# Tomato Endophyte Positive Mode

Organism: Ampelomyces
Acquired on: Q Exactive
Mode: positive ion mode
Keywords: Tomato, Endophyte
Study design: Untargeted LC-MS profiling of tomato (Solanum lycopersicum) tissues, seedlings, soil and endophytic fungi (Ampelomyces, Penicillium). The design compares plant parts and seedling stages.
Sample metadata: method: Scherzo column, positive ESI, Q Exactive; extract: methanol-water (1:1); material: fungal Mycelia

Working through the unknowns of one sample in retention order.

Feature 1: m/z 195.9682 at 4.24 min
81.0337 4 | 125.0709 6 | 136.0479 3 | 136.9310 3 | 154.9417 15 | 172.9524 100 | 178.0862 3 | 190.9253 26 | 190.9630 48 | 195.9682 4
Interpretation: Reads as inorganic or metal-containing ion. This scan alone may not settle the call.

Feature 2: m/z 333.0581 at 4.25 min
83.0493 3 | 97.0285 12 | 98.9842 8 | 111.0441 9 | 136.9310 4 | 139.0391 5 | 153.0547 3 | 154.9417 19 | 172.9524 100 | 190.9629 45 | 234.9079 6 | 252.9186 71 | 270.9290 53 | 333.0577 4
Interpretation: By mass alone: 111.0441 C6H7O2+, 97.0285 C5H5O2+.

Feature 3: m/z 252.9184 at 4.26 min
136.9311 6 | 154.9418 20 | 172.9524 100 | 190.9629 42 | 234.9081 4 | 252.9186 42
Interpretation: Reads as inorganic or metal-containing ion.

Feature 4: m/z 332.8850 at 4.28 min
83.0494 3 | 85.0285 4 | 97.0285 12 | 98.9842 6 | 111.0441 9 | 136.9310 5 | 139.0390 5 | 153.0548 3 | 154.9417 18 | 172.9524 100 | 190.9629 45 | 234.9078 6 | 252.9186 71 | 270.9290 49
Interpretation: Reads as inorganic or metal-containing ion.

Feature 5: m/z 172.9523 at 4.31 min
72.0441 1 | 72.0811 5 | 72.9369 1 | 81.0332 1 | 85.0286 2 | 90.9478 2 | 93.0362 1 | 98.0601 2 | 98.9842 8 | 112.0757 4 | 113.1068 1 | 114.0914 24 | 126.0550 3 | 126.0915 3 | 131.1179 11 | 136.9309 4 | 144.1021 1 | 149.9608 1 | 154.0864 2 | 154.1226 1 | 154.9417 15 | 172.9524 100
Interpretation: Likely iron adduct ion: FeC3H2N4Na+.

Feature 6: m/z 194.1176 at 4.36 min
107.0491 11 "C7H7O+" | 135.0440 91 "C8H7O2+" | 148.0757 3 | 170.9141 8 | 188.9246 39 | 194.1176 100 "C11H16NO2+ precursor"
Interpretation: Tentatively (4-carboxyphenyl)methyl-trimethylazanium, C[N+](C)(C)Cc1ccc(C(=O)O)cc1 (C11H16NO2, [M]+).
Possible structures for C11H16NO2 [M]+ (probability): (4-carboxyphenyl)methyl-trimethylazanium, C[N+](C)(C)Cc1ccc(C(=O)O)cc1 53% | (3-carboxyphenyl)methyl-trimethylazanium, C[N+](C)(C)Cc1cccc(C(=O)O)c1 3% | something else 44%

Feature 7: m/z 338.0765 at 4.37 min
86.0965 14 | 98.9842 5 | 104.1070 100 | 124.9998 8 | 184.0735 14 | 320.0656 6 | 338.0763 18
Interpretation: By mass alone: 104.1070 C5H14NO+, 86.0965 C5H12N+. Ranked ion formulas (unconfirmed): C13H18NNaO6P+ 0.37; C14H18ClNNaO5+ 0.18; C10H22KNO7P+ 0.11.

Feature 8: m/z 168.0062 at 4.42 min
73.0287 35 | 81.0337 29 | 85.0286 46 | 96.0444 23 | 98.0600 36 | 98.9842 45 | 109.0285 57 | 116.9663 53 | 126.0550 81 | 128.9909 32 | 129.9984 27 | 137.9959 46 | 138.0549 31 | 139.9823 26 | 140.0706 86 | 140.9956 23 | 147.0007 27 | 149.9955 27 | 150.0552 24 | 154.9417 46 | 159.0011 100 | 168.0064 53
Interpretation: Mass differences fit H2O to 149.9955, HCN to 140.9956, CH2O to 137.9959. By mass alone: 85.0286 C4H5O2+, 73.0287 C3H5O2+.
